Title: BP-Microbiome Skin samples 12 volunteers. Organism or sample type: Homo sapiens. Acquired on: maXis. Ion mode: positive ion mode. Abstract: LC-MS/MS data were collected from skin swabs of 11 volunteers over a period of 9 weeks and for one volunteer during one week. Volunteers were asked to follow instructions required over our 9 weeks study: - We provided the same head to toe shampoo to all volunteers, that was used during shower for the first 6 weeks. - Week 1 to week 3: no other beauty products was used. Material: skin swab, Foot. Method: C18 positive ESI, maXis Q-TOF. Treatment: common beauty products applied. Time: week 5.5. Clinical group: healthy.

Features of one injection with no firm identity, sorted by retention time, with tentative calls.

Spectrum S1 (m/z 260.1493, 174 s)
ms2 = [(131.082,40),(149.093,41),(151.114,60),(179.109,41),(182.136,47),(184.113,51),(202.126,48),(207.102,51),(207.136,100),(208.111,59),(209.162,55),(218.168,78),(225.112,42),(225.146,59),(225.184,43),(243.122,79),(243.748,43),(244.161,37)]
Tentative composition C12H22NO5+. Much of the strong signal is not assigned to this ion.

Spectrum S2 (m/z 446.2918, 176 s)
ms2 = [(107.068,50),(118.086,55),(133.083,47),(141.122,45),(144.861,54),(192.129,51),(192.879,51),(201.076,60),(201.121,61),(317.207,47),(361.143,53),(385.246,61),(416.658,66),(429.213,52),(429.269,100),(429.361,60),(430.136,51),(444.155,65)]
By mass alone: 118.086 C5H12NO2+. Formula: undetermined. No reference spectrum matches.

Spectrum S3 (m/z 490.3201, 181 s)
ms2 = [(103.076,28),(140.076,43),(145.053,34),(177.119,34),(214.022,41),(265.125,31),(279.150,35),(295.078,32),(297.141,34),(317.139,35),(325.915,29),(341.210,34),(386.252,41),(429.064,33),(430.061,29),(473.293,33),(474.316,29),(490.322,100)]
Tentative composition C21H48NO11+. A better scan would help confirm this. Much of the strong signal is not assigned to this ion.

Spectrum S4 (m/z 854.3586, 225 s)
ms2 = [(109.071,39),(205.086,41,"C12H13O3+"),(223.100,40),(235.096,44,"C13H15O4+"),(265.107,100,"C14H17O5+"),(266.140,46,"C14H20NO4+"),(331.100,46,"C14H19O9+"),(351.182,54),(371.143,47,"C28H19O+"),(400.239,41),(435.239,50,"C24H35O7+"),(441.163,41),(443.221,45,"C29H31O4+"),(512.141,39,"C22H26NO13+"),(669.111,50),(673.139,42),(739.710,50),(781.327,46)]
Likely syringaresinol, COc1cc(C2OCC3C(c4cc(OC)c(O)c(OC)c4)OCC23)cc(OC)c1O or a close isomer (C22H26O8, [2M+NH4]+). Another ion of the same compound would help confirm this. Estimated probability 0.79.

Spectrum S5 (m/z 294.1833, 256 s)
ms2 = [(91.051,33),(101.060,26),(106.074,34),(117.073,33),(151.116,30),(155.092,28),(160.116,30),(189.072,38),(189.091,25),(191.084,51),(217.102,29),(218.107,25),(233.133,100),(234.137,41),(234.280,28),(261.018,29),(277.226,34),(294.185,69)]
Tentative composition C20H24NO+. Much of the strong signal is not assigned to this ion.

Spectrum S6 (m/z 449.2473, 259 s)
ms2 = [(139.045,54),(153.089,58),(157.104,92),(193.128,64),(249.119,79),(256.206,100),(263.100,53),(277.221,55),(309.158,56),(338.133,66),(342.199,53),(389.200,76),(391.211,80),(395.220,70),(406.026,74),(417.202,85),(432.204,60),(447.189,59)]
Formula: undetermined. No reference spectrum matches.

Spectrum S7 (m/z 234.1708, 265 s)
ms2 = [(93.067,8),(97.099,8),(111.079,11,"C7H11O+"),(125.099,10),(134.028,11),(153.087,9),(165.049,9),(167.075,12),(171.139,9,"C10H19O2+ (CH5NO2 lost)"),(171.165,11),(173.137,14),(181.124,8,"C11H17O2+ (2 H2O + NH3 lost)"),(195.089,9),(199.132,19,"C11H19O3+ (H2O + NH3 lost)"),(216.973,13),(217.143,100,"C11H21O4+ (NH3 lost)"),(218.150,26),(219.151,9)]
Tentative composition C11H24NO4+. Estimated probability 0.67.

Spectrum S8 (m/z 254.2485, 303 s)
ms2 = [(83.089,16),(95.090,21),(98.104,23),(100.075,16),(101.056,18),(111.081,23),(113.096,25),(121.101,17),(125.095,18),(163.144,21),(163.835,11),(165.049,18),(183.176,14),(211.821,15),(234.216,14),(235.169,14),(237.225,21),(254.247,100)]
Tentative composition C16H32NO+.

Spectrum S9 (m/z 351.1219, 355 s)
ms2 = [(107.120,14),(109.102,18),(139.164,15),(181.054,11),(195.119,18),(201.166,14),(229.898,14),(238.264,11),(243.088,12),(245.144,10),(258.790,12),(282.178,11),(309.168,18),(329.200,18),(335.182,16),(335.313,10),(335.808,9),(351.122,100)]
Tentative composition C19H20NaO5+. Another ion of the same compound would help confirm this. Much of the strong signal is not assigned to this ion.

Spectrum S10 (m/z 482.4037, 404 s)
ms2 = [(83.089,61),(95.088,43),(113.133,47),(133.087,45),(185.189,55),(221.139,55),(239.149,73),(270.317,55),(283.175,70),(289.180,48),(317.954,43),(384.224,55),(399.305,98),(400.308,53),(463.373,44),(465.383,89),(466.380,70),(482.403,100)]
The ion is C25H56NO7+. A better scan would help confirm this. Much of the strong signal is not assigned to this ion.

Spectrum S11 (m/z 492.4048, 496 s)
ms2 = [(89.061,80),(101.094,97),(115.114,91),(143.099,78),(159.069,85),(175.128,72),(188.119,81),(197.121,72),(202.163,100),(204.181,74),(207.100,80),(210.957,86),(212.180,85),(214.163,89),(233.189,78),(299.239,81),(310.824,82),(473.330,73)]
Tentative composition C30H54NO4+. A better scan would help confirm this. Much of the strong signal is not assigned to this ion.

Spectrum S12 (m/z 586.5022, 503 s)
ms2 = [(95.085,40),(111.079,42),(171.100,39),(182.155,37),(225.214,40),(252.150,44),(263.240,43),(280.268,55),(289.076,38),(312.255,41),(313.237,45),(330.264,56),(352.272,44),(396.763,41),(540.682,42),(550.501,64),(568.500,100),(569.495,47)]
Tentative composition C34H68NO6+. A better scan would help confirm this.

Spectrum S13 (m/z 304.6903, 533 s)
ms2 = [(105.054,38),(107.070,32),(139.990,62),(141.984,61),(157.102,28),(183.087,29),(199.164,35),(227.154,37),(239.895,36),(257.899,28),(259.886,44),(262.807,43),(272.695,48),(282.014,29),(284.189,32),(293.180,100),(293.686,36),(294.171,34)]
Formula: undetermined. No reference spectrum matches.

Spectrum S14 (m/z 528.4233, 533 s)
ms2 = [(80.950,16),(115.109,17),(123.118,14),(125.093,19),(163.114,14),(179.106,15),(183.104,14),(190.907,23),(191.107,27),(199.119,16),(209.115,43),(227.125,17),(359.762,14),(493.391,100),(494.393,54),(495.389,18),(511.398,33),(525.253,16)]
Precursor loses NH3 to 511.398. By mass alone: 123.118 C9H15+. Tentative formulas, best first: C30H58NO6+ 0.41. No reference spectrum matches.
